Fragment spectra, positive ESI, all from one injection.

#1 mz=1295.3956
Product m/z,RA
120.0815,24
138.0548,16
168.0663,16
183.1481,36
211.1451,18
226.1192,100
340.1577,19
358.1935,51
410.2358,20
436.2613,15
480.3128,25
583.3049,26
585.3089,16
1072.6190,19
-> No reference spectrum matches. No formula scored well. Fragments with one fitting formula: 168.0663 C8H10NO3+, 120.0815 C8H10N+. Commonly read as 120.0815 (phenylalanine immonium), though other structures fit. RT 5.4 min.

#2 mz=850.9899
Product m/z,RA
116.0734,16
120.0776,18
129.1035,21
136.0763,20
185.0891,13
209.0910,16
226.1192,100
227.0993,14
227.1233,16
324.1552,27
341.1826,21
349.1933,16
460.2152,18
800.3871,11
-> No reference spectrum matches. No formula scored well. Fragments with one fitting formula: 136.0763 C8H10NO+, 129.1035 C6H13N2O+. Commonly read as 136.0763 (tyrosine immonium), though other structures fit. RT 2.9 min.

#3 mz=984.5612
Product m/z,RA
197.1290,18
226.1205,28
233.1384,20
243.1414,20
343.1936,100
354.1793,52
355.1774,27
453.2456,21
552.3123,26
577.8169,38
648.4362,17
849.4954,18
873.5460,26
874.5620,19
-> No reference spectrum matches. No formula scored well. RT 4.0 min.

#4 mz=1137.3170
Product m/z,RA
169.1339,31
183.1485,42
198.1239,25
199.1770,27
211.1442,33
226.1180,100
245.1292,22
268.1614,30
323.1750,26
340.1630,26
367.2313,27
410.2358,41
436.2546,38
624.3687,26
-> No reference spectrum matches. No formula scored well. RT 5.3 min.

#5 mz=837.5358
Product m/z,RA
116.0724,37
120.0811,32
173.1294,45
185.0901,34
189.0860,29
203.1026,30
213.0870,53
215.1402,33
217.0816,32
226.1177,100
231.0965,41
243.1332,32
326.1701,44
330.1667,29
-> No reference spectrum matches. No formula scored well. Fragments with one fitting formula: 173.1294 C8H17N2O2+, 120.0811 C8H10N+. Commonly read as 120.0811 (phenylalanine immonium), though other structures fit. RT 3.3 min.

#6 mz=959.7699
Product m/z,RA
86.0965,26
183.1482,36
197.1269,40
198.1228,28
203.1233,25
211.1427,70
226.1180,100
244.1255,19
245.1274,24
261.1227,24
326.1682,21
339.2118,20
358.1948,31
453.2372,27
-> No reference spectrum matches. No formula scored well. Fragments with one fitting formula: 86.0965 C5H12N+. Commonly read as 86.0965 (leucine or isoleucine immonium), though other structures fit. RT 4.8 min.

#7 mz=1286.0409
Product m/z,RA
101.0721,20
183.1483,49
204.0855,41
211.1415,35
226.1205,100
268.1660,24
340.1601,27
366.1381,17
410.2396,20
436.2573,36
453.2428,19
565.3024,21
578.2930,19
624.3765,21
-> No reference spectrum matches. No formula scored well. Fragments with one fitting formula: 101.0721 C4H9N2O+. RT 4.9 min.

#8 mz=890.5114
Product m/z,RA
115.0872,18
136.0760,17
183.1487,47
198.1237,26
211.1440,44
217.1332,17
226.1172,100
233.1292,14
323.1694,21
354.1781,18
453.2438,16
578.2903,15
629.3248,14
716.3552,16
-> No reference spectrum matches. No formula scored well. Fragments with one fitting formula: 136.0760 C8H10NO+, 115.0872 C5H11N2O+. Commonly read as 136.0760 (tyrosine immonium), though other structures fit. RT 5.0 min.

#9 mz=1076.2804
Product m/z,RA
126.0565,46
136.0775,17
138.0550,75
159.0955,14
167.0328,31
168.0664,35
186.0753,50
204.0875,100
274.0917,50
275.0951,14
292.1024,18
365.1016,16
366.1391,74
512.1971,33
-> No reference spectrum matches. No formula scored well. Fragments with one fitting formula: 168.0664 C8H10NO3+. RT 3.8 min.

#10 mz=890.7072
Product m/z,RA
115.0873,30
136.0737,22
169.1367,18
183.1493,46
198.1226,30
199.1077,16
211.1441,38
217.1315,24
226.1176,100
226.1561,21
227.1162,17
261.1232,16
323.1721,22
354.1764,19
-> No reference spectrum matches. No formula scored well. Fragments with one fitting formula: 115.0873 C5H11N2O+. RT 5.1 min.

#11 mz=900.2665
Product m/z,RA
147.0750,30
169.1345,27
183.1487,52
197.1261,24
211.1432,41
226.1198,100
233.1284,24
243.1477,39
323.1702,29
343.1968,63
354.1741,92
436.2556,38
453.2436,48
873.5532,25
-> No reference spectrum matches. No formula scored well. Fragments with one fitting formula: 169.1345 C9H17N2O+. RT 4.2 min.

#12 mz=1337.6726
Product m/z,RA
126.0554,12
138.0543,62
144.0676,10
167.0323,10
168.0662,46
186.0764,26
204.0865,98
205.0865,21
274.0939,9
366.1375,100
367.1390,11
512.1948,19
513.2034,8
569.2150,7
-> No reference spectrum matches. No formula scored well. Fragments with one fitting formula: 168.0662 C8H10NO3+, 126.0554 C6H8NO2+. RT 3.8 min.

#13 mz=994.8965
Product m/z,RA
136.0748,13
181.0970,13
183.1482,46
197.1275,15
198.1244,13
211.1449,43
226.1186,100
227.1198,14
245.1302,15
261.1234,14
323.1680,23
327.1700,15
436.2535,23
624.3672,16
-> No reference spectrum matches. No formula scored well. RT 5.2 min.

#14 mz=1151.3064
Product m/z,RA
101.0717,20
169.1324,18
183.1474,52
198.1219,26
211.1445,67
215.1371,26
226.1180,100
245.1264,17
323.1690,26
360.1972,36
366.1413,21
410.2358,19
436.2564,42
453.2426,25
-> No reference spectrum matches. No formula scored well. Fragments with one fitting formula: 101.0717 C4H9N2O+. RT 5.2 min.

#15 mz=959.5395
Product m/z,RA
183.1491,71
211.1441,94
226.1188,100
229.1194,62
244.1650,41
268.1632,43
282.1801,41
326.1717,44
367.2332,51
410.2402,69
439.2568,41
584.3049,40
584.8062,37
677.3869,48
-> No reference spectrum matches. No formula scored well. RT 4.9 min.

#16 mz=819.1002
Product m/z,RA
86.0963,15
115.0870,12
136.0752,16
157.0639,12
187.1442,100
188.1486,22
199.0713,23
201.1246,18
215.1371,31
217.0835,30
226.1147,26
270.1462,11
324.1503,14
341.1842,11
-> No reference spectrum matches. No formula scored well. Fragments with one fitting formula: 115.0870 C5H11N2O+, 86.0963 C5H12N+. Commonly read as 86.0963 (leucine or isoleucine immonium), though other structures fit. RT 3.3 min.

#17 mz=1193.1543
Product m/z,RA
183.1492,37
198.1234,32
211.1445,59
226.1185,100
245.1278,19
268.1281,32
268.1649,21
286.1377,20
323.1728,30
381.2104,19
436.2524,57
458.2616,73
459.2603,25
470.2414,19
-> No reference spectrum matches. No formula scored well. RT 5.1 min.

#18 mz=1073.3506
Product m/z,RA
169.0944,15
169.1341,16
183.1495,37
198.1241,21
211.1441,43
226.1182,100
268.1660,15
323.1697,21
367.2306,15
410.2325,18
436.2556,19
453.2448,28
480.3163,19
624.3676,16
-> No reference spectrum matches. No formula scored well. Fragments with one fitting formula: 169.1341 C9H17N2O+. RT 5.2 min.

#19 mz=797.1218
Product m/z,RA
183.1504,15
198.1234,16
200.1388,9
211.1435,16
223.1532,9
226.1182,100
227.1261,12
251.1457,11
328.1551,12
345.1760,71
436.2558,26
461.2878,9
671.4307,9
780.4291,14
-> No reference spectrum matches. No formula scored well. RT 4.4 min.

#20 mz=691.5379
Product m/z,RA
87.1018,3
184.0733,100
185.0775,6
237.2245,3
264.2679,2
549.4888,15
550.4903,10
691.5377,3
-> Probably SM 32:1;O3, C37H75N2O7P, as [M+H]+. RT 9.0 min.
Peak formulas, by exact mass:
- 184.0733: C5H15NO4P+
- 549.4888: C35H65O4+
- 691.5377: precursor

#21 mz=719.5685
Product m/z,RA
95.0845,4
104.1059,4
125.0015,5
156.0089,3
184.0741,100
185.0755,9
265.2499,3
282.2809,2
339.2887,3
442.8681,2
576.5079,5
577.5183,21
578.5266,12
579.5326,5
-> C39H80N2O7P+; most likely C39H79N2O7P as [M+H]+. No structure assigned. RT 8.8 min.
Peak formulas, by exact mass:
- 184.0741: C5H15NO4P+

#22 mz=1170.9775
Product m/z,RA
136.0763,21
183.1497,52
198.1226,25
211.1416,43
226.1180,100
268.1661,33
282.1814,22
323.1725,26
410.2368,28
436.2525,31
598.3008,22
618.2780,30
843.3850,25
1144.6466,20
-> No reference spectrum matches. No formula scored well. Fragments with one fitting formula: 136.0763 C8H10NO+. Commonly read as 136.0763 (tyrosine immonium), though other structures fit. RT 5.0 min.

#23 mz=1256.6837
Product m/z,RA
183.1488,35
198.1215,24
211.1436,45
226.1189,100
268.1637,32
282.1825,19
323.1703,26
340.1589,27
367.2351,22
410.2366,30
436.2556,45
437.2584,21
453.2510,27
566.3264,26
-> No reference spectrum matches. No formula scored well. RT 4.9 min.

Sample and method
Sample origin: Homo sapiens
Mass spectrometer: maXis
This injection: method: positive ESI, C18 RP-UPLC, maXis Impact, 5 uL injection; material: breast milk; clinical group: healthy; extract: methanol-water (4:1)
MassIVE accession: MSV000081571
